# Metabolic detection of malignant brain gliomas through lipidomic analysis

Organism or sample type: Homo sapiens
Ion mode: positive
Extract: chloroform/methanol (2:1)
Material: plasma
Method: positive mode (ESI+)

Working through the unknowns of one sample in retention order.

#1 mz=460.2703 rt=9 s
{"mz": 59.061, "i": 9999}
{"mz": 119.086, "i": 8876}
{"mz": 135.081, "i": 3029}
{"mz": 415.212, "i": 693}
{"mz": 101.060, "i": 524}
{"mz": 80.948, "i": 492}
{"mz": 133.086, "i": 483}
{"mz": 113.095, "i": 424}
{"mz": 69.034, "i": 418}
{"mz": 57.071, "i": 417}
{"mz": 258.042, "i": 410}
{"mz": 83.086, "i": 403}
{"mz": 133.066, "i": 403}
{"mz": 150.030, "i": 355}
Small ions: 119.086 C9H11+, 101.060 C5H9O2+, 59.061 C2H7N2+. Formula: undetermined. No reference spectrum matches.

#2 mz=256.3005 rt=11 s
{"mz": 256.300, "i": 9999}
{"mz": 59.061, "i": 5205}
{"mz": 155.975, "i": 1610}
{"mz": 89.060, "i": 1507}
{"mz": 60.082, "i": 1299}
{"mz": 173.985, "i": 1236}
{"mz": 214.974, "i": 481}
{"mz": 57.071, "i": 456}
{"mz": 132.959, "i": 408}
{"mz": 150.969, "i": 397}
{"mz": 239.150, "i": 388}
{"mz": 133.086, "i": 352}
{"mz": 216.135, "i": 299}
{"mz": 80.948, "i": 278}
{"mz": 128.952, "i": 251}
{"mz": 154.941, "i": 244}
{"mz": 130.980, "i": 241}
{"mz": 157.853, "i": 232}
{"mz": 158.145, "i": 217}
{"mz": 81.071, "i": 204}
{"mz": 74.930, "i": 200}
Best ion formula, uncertain: C17H38N+.

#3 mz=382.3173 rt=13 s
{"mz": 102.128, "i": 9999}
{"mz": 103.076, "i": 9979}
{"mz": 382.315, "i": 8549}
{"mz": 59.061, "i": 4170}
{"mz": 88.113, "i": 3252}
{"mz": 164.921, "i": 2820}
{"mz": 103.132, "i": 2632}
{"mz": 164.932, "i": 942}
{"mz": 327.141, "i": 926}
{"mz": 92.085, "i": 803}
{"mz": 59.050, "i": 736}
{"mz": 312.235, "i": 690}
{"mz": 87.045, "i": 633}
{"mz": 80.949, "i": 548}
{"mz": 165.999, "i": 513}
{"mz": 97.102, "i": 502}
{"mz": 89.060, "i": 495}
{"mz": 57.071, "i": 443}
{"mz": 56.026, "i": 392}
Small ions: 103.076 C5H11O2+, 102.128 C6H16N+, 97.102 C7H13+, 88.113 C5H14N+, 87.045 C4H7O2+, 59.050 C3H7O+. Formula: undetermined. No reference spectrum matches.

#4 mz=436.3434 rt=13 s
{"mz": 149.024, "i": 9999} "C8H5O3+"
{"mz": 71.086, "i": 1605} "C5H11+"
{"mz": 167.034, "i": 1481} "C8H7O4+"
{"mz": 57.071, "i": 856} "C4H9+"
{"mz": 59.061, "i": 485}
{"mz": 150.027, "i": 240}
{"mz": 88.113, "i": 224}
{"mz": 113.133, "i": 213}
{"mz": 279.159, "i": 184}
{"mz": 164.920, "i": 124}
{"mz": 391.290, "i": 112}
{"mz": 181.081, "i": 108}
{"mz": 114.018, "i": 105}
{"mz": 71.989, "i": 101}
C26H46NO4+; most likely C26H42O4 as [M+NH4]+. No structure assigned. Class: Benzene and substituted derivatives. (p = 0.92).
Chance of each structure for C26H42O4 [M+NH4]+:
11% Dinonyl phthalate, CCCCCCCCCOC(=O)c1ccccc1C(=O)OCCCCCCCCC
5% Octyl decyl phthalate, CCCCCCCCCCOC(=O)c1ccccc1C(=O)OCCCCCCCC
4% 1-O-heptyl 2-O-undecyl benzene-1,2-dicarboxylate, CCCCCCCCCCCOC(=O)c1ccccc1C(=O)OCCCCCCC
3% bis(2-ethylheptyl) benzene-1,2-dicarboxylate, CCCCCC(CC)COC(=O)c1ccccc1C(=O)OCC(CC)CCCCC
77% something else

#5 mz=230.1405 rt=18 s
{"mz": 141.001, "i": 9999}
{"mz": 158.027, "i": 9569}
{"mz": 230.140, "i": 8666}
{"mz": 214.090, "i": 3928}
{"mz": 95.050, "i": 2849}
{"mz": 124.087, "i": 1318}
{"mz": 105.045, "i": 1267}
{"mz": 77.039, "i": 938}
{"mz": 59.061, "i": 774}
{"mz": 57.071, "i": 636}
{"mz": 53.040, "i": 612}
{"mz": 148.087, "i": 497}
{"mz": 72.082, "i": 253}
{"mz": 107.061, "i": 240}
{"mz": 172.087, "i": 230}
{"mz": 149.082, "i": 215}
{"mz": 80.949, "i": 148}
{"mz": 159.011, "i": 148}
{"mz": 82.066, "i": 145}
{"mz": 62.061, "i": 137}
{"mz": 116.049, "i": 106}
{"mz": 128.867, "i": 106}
Best ion formula, uncertain: C12H16N5+. The call may need more than this one scan. Some main peaks are unassigned, so the spectrum may be mixed.

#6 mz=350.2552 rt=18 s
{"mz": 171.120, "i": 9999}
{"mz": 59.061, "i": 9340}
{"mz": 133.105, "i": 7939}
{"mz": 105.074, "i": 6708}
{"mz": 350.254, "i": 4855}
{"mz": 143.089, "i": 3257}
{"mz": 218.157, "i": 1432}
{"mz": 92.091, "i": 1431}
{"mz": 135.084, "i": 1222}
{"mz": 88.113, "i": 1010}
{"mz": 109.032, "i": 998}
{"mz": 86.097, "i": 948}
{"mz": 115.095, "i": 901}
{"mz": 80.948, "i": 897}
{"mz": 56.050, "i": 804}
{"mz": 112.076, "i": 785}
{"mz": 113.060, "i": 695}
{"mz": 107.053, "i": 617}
Small ions: 88.113 C5H14N+, 86.097 C5H12N+, 59.061 C2H7N2+. Formula: undetermined. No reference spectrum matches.

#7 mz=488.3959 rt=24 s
{"mz": 327.253, "i": 9999} "C19H35O4+ (loss of C8H19NO2)"
{"mz": 57.071, "i": 5297} "C4H9+"
{"mz": 127.112, "i": 3850} "C8H15O+"
{"mz": 109.102, "i": 1254} "C8H13+"
{"mz": 328.256, "i": 885}
{"mz": 67.055, "i": 773} "C5H7+"
{"mz": 102.128, "i": 235}
{"mz": 59.061, "i": 217}
{"mz": 128.116, "i": 166}
{"mz": 71.086, "i": 162}
{"mz": 256.819, "i": 141}
{"mz": 136.154, "i": 123}
{"mz": 83.086, "i": 122}
{"mz": 259.840, "i": 122}
{"mz": 66.014, "i": 116}
{"mz": 140.183, "i": 111}
Best ion formula, uncertain: C27H54NO6+.

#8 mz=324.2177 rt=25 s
{"mz": 149.024, "i": 9999} "C8H5O3+ (loss of C10H25NO)"
{"mz": 205.087, "i": 1163}
{"mz": 88.113, "i": 420}
{"mz": 57.071, "i": 346}
{"mz": 59.062, "i": 291}
{"mz": 150.027, "i": 280}
{"mz": 214.954, "i": 258}
{"mz": 136.133, "i": 236}
[M+NH4]+ of C18H26O4; a weak lead is 2-O-(3-methylbutyl) 1-O-pentyl benzene-1,2-dicarboxylate, CCCCCOC(=O)c1ccccc1C(=O)OCCC(C)C or something close to it. Class: Benzene and substituted derivatives. (p = 0.51)

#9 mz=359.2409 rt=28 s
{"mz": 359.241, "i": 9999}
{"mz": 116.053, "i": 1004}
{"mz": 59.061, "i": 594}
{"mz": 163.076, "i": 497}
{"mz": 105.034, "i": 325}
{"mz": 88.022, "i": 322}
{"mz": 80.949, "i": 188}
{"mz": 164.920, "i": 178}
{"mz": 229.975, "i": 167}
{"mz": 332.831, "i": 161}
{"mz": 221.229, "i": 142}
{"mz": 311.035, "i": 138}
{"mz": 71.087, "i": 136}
The ion is C17H36NaO6+. Another ion of the same compound would help confirm this.

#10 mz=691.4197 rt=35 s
{"mz": 413.267, "i": 9999} "C24H38NaO4+"
{"mz": 301.141, "i": 5927} "C16H22NaO4+"
{"mz": 414.269, "i": 1677}
{"mz": 92.090, "i": 700}
{"mz": 592.723, "i": 524}
{"mz": 89.060, "i": 518}
{"mz": 508.990, "i": 500}
{"mz": 573.036, "i": 486}
{"mz": 109.101, "i": 473} "C8H13+"
{"mz": 102.016, "i": 395}
{"mz": 73.889, "i": 351}
C40H60NaO8+; most likely C40H60O8 as [M+Na]+. No structure assigned. (p = 0.81)

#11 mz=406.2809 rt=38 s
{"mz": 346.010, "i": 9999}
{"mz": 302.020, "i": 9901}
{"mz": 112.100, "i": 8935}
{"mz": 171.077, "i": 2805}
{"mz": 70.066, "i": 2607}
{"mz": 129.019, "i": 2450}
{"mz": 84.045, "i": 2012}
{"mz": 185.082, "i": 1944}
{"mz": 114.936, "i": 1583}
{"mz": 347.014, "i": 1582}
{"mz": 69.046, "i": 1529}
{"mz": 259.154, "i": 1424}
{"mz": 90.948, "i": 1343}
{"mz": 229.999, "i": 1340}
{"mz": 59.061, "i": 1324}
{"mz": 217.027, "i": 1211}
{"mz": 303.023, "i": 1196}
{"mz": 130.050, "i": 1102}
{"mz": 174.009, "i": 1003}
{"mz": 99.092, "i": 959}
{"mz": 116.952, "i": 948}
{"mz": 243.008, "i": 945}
Best ion formula, uncertain: C20H40NO7+. A better scan would help confirm this. Some main peaks are unassigned, so the spectrum may be mixed.

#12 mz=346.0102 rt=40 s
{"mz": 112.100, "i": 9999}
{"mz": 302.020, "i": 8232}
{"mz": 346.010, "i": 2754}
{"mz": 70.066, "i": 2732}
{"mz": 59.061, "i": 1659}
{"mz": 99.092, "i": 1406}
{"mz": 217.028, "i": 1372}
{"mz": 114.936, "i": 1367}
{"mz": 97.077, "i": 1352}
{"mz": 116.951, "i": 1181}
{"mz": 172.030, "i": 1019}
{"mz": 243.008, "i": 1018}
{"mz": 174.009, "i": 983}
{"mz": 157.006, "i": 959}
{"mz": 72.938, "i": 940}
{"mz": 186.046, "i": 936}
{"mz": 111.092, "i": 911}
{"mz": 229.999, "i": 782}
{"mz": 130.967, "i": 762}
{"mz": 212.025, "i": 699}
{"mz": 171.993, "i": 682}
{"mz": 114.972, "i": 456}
Reads as iron adduct ion (FeC10H14N2O8+). (p = 0.56)

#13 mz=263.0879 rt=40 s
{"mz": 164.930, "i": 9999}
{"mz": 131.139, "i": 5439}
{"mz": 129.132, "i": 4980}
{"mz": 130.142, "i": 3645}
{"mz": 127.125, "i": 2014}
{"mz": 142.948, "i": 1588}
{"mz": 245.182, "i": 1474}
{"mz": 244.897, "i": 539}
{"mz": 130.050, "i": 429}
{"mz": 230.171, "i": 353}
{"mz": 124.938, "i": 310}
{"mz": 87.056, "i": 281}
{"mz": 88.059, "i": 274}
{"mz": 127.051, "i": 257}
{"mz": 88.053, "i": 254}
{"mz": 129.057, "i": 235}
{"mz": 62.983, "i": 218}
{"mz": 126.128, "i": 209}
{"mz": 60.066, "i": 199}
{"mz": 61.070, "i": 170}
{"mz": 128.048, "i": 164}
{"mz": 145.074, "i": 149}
The ion is C9H15N2O7+. A better scan would help confirm this. Some main peaks are unassigned, so the spectrum may be mixed.

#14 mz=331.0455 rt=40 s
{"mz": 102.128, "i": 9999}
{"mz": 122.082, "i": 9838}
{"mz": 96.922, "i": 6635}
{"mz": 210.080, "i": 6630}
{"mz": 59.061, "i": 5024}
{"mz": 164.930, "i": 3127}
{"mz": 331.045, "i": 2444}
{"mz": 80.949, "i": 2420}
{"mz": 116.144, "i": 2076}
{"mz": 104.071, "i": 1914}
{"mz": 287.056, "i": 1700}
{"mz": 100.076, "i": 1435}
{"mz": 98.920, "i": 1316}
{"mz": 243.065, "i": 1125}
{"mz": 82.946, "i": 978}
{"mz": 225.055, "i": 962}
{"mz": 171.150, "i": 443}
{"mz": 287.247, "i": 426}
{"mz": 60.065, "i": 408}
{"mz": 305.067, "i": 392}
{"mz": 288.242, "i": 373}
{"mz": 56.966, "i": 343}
Mass differences fit CO2 to 287.056. Small ions: 122.082 C4H12NO3+, 116.144 C7H18N+, 104.071 C4H10NO2+, 102.128 C6H16N+, 100.076 C5H10NO+. Formula: undetermined. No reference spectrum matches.

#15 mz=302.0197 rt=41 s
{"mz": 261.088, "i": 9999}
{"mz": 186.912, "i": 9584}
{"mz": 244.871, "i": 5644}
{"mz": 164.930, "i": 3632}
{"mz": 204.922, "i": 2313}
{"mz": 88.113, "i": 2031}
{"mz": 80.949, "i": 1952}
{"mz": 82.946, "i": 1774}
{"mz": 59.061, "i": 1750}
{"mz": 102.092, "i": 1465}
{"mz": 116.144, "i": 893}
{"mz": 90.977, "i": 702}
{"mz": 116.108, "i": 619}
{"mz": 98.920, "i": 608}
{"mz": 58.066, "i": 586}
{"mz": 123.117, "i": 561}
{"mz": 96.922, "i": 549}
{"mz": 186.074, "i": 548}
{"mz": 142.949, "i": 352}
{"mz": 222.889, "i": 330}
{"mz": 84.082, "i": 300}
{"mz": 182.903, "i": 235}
Small ions: 88.113 C5H14N+, 59.061 C2H7N2+. Formula: undetermined. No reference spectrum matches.

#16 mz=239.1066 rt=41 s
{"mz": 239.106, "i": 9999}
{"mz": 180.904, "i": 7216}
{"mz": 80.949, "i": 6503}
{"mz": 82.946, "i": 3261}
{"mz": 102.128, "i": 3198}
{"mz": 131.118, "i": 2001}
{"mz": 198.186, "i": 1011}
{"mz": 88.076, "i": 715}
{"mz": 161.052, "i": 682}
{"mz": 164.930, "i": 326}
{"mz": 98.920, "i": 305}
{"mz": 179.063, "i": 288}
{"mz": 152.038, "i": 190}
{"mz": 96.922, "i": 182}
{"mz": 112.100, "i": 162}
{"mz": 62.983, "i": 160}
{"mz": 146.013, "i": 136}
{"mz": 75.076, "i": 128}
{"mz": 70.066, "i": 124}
Small ions: 102.128 C6H16N+, 88.076 C4H10NO+. Formula: undetermined. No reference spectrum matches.

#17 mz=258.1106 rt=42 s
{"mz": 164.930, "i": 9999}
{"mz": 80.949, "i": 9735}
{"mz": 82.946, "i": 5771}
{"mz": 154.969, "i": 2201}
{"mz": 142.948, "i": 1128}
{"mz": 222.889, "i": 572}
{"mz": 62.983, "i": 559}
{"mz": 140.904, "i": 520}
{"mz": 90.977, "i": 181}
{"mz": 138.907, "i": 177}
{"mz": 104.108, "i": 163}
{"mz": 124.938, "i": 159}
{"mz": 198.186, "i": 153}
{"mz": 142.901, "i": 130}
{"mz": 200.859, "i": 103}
Reads as inorganic or metal-containing ion. (p = 0.80)

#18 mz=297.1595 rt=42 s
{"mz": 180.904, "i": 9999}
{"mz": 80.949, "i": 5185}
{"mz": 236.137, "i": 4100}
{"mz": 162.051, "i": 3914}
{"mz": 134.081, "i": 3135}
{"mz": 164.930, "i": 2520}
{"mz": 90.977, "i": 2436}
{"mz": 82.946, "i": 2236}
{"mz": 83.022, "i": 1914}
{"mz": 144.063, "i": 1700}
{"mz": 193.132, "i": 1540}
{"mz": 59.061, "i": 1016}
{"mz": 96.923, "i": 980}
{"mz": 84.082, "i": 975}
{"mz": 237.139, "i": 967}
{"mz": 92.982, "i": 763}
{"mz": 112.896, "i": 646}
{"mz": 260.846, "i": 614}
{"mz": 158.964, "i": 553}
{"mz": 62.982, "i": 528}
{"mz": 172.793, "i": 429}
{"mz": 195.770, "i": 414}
Small ions: 134.081 C5H12NO3+, 84.082 C5H10N+. Formula: undetermined. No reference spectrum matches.

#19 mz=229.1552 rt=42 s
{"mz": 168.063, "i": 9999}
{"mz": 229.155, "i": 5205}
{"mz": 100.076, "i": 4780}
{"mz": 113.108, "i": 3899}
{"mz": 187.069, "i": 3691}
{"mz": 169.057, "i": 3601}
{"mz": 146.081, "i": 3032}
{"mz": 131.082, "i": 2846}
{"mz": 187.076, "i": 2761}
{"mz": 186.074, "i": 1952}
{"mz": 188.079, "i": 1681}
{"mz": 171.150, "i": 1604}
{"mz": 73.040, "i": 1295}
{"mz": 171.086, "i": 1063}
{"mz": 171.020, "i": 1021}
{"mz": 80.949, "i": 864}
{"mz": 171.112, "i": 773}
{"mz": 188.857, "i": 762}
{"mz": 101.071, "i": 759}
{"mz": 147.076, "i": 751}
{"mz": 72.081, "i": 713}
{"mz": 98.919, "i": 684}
Best ion formula, uncertain: C11H21N2O3+. A better scan would help confirm this.

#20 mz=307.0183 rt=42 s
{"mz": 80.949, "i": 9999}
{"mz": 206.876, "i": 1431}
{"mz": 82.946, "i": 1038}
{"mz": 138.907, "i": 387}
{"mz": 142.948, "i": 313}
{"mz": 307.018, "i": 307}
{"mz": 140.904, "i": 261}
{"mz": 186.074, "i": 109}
Reads as inorganic or metal-containing ion. (p = 0.80)

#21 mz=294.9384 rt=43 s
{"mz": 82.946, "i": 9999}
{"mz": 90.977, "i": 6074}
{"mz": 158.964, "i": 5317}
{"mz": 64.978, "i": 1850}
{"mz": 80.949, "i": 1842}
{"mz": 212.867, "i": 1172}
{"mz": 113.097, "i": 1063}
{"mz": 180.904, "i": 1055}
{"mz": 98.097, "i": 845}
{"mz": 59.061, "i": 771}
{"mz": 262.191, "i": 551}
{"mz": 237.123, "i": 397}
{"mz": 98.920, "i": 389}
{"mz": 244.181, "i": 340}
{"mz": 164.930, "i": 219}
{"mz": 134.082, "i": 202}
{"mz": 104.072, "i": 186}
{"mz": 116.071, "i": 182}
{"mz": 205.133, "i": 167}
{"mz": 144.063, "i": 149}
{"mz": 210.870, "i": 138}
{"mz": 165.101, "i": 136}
Reads as inorganic or metal-containing ion. (p = 0.80)

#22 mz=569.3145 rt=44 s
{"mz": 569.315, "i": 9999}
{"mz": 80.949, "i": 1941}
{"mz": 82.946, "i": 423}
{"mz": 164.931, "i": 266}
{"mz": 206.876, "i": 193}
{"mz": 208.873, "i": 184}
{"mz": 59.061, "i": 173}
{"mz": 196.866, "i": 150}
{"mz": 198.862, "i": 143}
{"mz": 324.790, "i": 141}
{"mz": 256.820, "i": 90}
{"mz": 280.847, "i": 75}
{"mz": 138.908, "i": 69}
Best ion formula, uncertain: C24H50NaO13+. Another ion of the same compound would help confirm this.
